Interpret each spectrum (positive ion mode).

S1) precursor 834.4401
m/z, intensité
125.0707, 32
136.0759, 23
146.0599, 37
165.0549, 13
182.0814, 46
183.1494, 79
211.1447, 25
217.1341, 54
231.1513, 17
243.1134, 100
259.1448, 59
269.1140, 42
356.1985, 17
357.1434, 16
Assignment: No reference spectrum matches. No formula scored well. Fragments with one fitting formula: 136.0759 C8H10NO+, 125.0707 C6H9N2O+. Retention time: 6.2 min.

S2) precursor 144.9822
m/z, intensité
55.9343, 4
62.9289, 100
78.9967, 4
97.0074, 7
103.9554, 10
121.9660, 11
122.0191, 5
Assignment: Likely inorganic or metal-containing ion. Estimated probability 0.80. Retention time: 6.4 min.

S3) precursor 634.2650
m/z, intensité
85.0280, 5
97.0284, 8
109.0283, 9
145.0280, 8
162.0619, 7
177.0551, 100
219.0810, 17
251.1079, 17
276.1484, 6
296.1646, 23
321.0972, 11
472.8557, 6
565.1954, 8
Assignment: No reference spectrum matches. No formula scored well. Fragments with one fitting formula: 109.0283 C6H5O2+, 97.0284 C5H5O2+, 85.0280 C4H5O2+. Retention time: 6.7 min.

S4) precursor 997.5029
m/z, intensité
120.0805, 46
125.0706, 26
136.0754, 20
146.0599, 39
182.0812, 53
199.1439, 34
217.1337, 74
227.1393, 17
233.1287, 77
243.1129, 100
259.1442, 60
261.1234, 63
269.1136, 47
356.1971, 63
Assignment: Ion formula probably C52H69N8O12+. Estimated probability 0.59. Retention time: 6.7 min.

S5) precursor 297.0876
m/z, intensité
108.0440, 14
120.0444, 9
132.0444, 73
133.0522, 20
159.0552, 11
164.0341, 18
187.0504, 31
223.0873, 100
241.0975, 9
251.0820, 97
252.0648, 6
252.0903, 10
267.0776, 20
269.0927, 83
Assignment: Peaks explained: 269.0927 C15H13N2O3+, 251.0820 C15H11N2O2+, 223.0873 C14H11N2O+, 132.0444 C8H6NO+. Ion formula probably C16H13N2O4+. Estimated probability 0.71. Retention time: 6.8 min.

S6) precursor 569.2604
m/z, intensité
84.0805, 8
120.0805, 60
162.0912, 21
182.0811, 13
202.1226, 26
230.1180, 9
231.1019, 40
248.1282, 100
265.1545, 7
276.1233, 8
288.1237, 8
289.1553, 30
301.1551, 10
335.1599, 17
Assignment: Ion formula probably C29H37N4O8+. Estimated probability 0.61. Retention time: 6.9 min.

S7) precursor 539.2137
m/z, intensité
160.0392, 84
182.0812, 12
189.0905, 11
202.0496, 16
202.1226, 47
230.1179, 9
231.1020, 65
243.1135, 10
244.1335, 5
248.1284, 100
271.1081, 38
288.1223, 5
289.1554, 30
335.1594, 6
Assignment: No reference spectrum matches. Formula candidates: C27H31N4O8+ 0.09. Retention time: 7.0 min.

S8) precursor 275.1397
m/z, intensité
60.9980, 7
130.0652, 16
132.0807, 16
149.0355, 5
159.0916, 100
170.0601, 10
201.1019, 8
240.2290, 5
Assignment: Tentatively ethyl (2S)-2-acetamido-3-(1H-indol-3-yl)propanoate, CCOC(=O)C(Cc1c[nH]c2ccccc12)NC(C)=O (C15H18N2O3, [M+H]+). Class: Carboxylic acids and derivatives. Estimated probability 0.57. Retention time: 7.0 min.
Ranked candidates for C15H18N2O3 [M+H]+: 57% ethyl (2S)-2-acetamido-3-(1H-indol-3-yl)propanoate, CCOC(=O)C(Cc1c[nH]c2ccccc12)NC(C)=O | 43% not listed

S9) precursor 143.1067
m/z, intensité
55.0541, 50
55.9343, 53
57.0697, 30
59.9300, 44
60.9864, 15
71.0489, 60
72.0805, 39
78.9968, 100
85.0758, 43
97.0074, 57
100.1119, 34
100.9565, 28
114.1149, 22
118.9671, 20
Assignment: The ion is C8H15O2+. Much of the strong signal is not assigned to this ion. Retention time: 7.2 min.

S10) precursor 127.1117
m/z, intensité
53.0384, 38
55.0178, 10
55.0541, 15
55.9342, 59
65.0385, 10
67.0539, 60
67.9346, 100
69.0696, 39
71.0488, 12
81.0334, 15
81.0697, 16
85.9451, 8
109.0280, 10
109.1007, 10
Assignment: The ion is C8H15O+. Class: Organooxygen compounds. Estimated probability 1.00. Retention time: 7.2 min.
Ranked candidates for C8H14O [M+H]+: 16% sulcatone, CC(=O)CCC=C(C)C | 5% 5-Methyl-5-hepten-2-one, CC=C(C)CCC(C)=O | 4% oct-6-en-2-one, CC=CCCCC(C)=O | 75% not listed

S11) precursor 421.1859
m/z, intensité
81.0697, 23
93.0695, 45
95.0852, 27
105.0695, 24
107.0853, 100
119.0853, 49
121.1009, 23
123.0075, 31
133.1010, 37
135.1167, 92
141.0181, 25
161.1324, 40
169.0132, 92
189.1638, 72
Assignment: Ion C22H29O8+, likely [M+H]+ of C22H28O8; structure open. Estimated probability 0.84. Retention time: 7.2 min.

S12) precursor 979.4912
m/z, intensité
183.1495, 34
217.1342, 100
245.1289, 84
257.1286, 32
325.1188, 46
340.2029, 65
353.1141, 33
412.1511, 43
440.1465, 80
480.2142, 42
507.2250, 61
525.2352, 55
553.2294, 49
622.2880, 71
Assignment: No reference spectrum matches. No formula scored well. Retention time: 7.2 min.

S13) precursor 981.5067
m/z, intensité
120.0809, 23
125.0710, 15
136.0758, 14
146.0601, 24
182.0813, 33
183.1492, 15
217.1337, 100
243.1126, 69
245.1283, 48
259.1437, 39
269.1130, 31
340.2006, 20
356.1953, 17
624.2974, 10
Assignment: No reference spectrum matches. No formula scored well. Fragments with one fitting formula: 136.0758 C8H10NO+, 125.0710 C6H9N2O+, 120.0809 C8H10N+. Retention time: 7.2 min.

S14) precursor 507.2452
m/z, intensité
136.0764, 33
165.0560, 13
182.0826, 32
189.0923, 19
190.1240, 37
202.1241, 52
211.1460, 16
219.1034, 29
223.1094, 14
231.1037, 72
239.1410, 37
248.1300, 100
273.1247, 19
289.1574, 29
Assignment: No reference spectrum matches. No formula scored well. Retention time: 7.5 min.

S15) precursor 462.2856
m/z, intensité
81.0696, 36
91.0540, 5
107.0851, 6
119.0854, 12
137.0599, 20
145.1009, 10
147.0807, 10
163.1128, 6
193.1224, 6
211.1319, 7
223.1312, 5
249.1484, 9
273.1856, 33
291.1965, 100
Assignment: Peaks explained: 273.1856 C18H25O2+, 137.0599 C8H9O2+, 81.0696 C6H9+. Ion C26H40NO6+, likely [M+NH4]+ of C26H36O6; structure open. Estimated probability 0.74. Retention time: 7.6 min.

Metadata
Species: Piper
Acquired on: Orbitrap ID-X
Preparation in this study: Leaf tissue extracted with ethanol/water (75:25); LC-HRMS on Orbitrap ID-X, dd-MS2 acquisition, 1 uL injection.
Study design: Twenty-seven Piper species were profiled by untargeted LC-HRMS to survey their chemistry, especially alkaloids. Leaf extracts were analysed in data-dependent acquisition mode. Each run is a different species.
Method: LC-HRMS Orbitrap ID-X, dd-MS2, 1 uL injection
Extract: ethanol/water 75:25
Material: leaf
Study: Piper Plants LC-HRMS Screening
Keywords: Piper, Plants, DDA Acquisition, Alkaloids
